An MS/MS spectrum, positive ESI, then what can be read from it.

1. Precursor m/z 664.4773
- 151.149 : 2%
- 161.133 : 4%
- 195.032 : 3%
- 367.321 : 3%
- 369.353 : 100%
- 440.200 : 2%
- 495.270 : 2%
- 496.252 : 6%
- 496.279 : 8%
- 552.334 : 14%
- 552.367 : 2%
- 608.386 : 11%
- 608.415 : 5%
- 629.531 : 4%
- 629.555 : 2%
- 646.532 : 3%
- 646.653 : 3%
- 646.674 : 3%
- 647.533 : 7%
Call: Tentative formulas, best first: C38H66NO8+ (score 0.11, explains 45%). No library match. Eluted at 646 s.

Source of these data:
Species: Homo sapiens
Sample: clinical group: treatment-resistant depression; treatment: electroconvulsive therapy; material: blood plasma; time: about 3 weeks, before tenth ECT; method: QTOF positive mode
Study: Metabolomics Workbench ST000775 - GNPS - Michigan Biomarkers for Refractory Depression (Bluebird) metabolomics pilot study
Keywords: Metabolomics Workbench, ST000775, MS analysis
